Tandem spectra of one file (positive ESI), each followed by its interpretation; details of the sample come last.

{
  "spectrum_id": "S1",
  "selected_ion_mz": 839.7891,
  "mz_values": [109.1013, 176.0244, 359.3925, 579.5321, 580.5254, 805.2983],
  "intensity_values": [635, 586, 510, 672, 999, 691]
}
Ion formula probably C52H104NO6+. The selected precursor is its M+1 isotope peak. Retention 21.0 min. Collision energy 30.

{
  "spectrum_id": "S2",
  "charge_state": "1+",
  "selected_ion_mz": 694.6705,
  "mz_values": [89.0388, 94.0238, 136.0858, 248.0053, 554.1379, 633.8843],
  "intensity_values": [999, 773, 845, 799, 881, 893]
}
Composition C44H88NO4+; not identified further. This scan alone may not settle the call. Some main peaks are unassigned, so the spectrum may be mixed. Retention 20.9 min. Collision energy 30.

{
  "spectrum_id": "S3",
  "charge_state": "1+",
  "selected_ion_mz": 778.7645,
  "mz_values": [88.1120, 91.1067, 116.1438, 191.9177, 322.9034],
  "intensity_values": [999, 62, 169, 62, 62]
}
Ion formula probably C50H100NO4+. (p = 0.90). Retention 21.0 min. Collision energy 30.

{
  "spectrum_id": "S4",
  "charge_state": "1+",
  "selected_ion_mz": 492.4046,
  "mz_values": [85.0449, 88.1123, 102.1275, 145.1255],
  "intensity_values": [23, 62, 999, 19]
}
Ion formula probably C30H54NO4+. (p = 0.79). Retention 21.0 min. Collision energy 30.
Fragment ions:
- m/z 88.1123 C5H14N+
- m/z 102.1275 C6H16N+

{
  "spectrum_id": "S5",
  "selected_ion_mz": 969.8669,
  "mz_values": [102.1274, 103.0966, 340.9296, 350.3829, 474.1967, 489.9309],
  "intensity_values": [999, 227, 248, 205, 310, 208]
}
Ion formula probably C62H114NO6+. The selected precursor is its M+1 isotope peak. Retention 21.0 min. Collision energy 30.

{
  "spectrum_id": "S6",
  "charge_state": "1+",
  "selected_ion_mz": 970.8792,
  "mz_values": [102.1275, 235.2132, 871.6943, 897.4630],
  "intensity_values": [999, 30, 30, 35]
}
Ion formula probably C62H116NO6+. (p = 0.65). Retention 21.0 min. Collision energy 30.

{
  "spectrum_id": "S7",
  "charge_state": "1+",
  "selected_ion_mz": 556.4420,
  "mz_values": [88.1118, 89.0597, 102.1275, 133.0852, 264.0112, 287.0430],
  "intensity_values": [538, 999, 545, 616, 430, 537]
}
Ion formula probably C28H62NO9+. (p = 0.84). Retention 21.0 min. Collision energy 30.
Fragment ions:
- m/z 89.0597 C4H9O2+
- m/z 133.0852 C6H13O3+

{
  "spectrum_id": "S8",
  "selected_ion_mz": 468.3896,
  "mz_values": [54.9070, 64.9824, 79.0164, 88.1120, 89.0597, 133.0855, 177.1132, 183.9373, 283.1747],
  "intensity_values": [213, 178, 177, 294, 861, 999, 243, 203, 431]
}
Ion formula probably C24H54NO7+. Likely class: Organooxygen compounds. (p = 0.77). Retention 21.0 min. Collision energy 30.
Fragment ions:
- m/z 283.1747 C12H27O7+ loss of C12H27N

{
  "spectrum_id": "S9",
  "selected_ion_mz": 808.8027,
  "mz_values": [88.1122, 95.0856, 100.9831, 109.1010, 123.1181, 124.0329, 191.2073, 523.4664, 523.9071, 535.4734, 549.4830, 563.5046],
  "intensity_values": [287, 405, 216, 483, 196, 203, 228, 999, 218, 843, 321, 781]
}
Small ions: 109.1010 C8H13+, 95.0856 C7H11+, 88.1122 C5H14N+. Retention 21.0 min. Collision energy 30.

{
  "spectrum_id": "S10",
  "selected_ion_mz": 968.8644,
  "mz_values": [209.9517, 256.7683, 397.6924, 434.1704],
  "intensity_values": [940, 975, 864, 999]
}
Ion formula probably C62H114NO6+. Some main peaks are unassigned, so the spectrum may be mixed. Retention 21.0 min. Collision energy 30.

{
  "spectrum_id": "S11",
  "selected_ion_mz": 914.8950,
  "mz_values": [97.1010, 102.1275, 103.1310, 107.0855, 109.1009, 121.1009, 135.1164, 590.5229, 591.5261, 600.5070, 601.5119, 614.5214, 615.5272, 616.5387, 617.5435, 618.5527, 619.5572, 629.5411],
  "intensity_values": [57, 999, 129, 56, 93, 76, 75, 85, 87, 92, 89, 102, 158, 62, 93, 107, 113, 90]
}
Small ions: 135.1164 C10H15+, 121.1009 C9H13+, 109.1009 C8H13+, 107.0855 C8H11+, 102.1275 C6H16N+, 97.1010 C7H13+. Retention 21.0 min. Collision energy 30.

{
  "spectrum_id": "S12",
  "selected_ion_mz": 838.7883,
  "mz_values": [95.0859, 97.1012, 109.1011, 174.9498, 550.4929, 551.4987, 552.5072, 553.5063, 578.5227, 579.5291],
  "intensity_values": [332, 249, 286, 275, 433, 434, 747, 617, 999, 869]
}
Ion formula probably C52H104NO6+. Retention 21.0 min. Collision energy 30.

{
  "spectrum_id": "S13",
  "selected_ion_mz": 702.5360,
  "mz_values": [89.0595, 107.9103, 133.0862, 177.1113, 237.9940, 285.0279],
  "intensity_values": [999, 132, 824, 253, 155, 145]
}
Small ions: 133.0862 C6H13O3+, 89.0595 C4H9O2+. Retention 20.9 min. Collision energy 30.

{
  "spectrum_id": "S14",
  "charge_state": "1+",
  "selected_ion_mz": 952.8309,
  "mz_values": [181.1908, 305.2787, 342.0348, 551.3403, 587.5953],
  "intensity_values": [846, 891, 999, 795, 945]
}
Composition C61H110NO6+; not identified further. This scan alone may not settle the call. Some main peaks are unassigned, so the spectrum may be mixed. Retention 21.0 min. Collision energy 30.

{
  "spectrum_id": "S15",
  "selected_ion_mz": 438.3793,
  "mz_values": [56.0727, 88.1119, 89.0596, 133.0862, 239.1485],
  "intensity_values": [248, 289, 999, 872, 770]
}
Ion formula probably C23H52NO6+. This scan alone may not settle the call. (p = 0.88). Retention 20.9 min. Collision energy 30.
Fragment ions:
- m/z 239.1485 C10H23O6+ loss of C13H29N

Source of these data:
Source: Caenorhabditis elegans
Acquired on: Thermo Orbitrap ID-X Tribrid
Study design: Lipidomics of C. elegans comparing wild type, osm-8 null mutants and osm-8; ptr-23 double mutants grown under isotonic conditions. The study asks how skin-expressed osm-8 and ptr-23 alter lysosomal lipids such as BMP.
Sample: time: day 1 adult; medium: NGM plates with OP50, 51 mM NaCl; material: whole worms (day 1 adults); genotype: osm-8(dr170) ptr-23(dr180) double mutant; method: positive mode lipidomics, C18
Project: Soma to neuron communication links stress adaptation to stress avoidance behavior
